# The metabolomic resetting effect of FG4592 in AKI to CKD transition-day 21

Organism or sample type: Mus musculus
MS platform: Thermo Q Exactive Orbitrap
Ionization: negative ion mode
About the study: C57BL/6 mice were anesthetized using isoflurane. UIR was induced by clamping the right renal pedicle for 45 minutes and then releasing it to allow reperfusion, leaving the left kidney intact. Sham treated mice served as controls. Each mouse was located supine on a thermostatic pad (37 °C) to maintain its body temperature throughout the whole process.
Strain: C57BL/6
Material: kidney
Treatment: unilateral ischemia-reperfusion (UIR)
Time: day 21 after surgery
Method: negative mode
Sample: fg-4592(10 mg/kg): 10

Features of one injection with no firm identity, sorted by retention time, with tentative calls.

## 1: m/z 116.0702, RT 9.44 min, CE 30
59.0123	5	C2H3O2- loss of C3H7N
71.0122	1
71.0484	2	C4H7O- loss of CH3NO
72.0439	7	C3H6NO- loss of C2H4O
73.0279	45	C3H5O2- loss of C2H5N
74.0231	5	C2H4NO2- loss of C3H6
88.0387	2	C3H6NO2- loss of C2H4
98.0233	11
99.0071	5
99.9243	46
116.0703	100	precursor
Annotation: Ion C5H10NO2-, likely [M-H]- of C5H11NO2; structure open. Class: Carboxylic acids and derivatives.
Chance of each structure for C5H11NO2 [M-H]-: 3-amino-2-methylbutanoic acid, CC(N)C(C)C(=O)O (10%); 2-methyl-3-(methylamino)propanoic acid, CNCC(C)C(=O)O (3%); none of these (87%)

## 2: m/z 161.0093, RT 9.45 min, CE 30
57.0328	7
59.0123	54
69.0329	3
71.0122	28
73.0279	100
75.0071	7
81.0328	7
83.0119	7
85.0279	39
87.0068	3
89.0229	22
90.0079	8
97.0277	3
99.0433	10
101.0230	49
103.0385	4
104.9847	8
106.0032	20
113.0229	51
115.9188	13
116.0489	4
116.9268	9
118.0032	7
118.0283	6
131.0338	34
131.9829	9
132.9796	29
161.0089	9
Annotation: Formula candidates: C5H5O6-, score 0.63. If C5H5O6-: peaks explained: 89.0229 C3H5O3-, 83.0119 C4H3O2-, 75.0071 C2H3O3-, 73.0279 C3H5O2-, 71.0122 C3H3O2-, 59.0123 C2H3O2-. The spectrum may be mixed.

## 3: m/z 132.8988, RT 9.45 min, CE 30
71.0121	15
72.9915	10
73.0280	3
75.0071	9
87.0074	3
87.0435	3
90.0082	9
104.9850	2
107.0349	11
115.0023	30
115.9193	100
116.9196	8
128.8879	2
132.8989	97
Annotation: No confident match or formula. The spectrum may be mixed.

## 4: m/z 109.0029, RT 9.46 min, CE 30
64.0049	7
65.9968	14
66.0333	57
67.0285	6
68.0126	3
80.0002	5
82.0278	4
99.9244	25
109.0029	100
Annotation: Losses from the precursor: HNCO to 65.9968.

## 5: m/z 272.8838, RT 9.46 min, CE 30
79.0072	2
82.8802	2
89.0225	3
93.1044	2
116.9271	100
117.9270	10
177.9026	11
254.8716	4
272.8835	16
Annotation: Likely inorganic or metal-containing ion.

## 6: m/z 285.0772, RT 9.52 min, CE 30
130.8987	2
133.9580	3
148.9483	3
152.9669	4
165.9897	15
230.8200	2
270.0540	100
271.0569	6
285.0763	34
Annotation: Probably not a sample metabolite as such: iron adduct ion, FeC13H20NONa-.

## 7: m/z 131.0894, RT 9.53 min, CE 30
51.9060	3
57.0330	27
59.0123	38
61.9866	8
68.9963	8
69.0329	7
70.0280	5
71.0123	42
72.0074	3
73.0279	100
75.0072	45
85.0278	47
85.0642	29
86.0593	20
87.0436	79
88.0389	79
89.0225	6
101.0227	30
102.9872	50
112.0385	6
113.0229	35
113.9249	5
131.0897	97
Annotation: Unassigned. The spectrum may be mixed.

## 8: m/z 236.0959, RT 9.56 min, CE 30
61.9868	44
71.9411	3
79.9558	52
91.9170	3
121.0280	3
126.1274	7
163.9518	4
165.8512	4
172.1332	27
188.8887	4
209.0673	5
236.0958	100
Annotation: Formula candidates: C9H18NO4S-, score 0.85. If C9H18NO4S-: main product ions: 172.1332 C9H18NO2-, 126.1274 C8H16N-, 121.0280 C7H5O2-.

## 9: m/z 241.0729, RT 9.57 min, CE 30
61.9866	1
181.1588	4
197.0603	1
197.1290	1
198.0669	25	C11H8N3O- loss of HNCO
199.0687	1
225.1491	7
226.1423	1
241.0731	100	precursor
Annotation: Tentatively lumichrome, Cc1cc2nc3[nH]c(=O)[nH]c(=O)c3nc2cc1C (C12H10N4O2, [M-H]-).
Chance of each structure for C12H10N4O2 [M-H]-: lumichrome, Cc1cc2nc3[nH]c(=O)[nH]c(=O)c3nc2cc1C (62%); none of these (38%)

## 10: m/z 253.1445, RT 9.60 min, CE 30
209.1541	100	C13H21O2- loss of CO2
210.1570	5
253.1433	3	precursor
Annotation: Best ion formula, uncertain: C14H21O4-.
Chance of each structure for C14H22O4 [M-H]-: C=C1C(=O)OC(CCCCCCCC)C1C(=O)O (15%); none of these (85%)

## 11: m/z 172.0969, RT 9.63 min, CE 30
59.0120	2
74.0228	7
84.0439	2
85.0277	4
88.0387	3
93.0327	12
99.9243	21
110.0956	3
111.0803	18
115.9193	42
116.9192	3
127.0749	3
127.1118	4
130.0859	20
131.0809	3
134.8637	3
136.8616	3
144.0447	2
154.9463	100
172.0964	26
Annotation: Ion C8H14NO3-, likely [M-H]- of C8H15NO3; structure open. Some main peaks are unassigned, so the spectrum may be mixed. The spectrum may be mixed.

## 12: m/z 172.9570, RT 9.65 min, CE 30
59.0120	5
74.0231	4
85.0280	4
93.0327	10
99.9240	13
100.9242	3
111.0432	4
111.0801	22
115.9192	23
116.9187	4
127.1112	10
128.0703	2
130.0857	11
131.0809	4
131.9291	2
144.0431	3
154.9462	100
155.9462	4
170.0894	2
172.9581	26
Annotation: Losses from the precursor: H2O to 154.9462. The spectrum may be mixed.

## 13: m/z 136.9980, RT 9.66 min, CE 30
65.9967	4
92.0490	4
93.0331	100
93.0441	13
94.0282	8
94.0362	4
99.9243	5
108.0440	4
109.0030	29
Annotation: Best ion formula, uncertain: C5HN2O3-. This ion alone may not settle the call. The spectrum may be mixed.

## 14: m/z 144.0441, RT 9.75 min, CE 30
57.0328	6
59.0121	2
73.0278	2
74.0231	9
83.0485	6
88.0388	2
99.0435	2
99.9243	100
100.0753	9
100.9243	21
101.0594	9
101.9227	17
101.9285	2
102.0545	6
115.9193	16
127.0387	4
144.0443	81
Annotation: No annotation. The spectrum may be mixed.

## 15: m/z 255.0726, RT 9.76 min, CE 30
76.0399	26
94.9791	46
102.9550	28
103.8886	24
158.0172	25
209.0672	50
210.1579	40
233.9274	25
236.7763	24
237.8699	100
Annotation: Losses from the precursor: CH2O2 to 209.0672. Fragments with one fitting formula: 76.0399 C2H6NO2-.

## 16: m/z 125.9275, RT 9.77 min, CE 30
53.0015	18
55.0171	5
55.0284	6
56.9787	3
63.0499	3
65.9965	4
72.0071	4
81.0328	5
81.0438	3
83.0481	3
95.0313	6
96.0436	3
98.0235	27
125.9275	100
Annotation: No annotation. The spectrum may be mixed.

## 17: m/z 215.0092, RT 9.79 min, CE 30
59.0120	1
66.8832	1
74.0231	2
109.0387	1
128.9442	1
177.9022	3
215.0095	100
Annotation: Likely inorganic or metal-containing ion. A better scan would help confirm this.

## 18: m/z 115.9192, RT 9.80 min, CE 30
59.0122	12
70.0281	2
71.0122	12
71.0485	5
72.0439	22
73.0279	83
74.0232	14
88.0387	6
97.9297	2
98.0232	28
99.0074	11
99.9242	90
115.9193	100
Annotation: Unassigned. The spectrum may be mixed.

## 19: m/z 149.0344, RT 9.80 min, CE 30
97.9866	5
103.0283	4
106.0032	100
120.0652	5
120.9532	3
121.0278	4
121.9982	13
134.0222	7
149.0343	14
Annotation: Formula candidates: C7H5N2O2-, score 0.92. The first would be C7H6N2O2 as [M-H]-. The spectrum may be mixed.
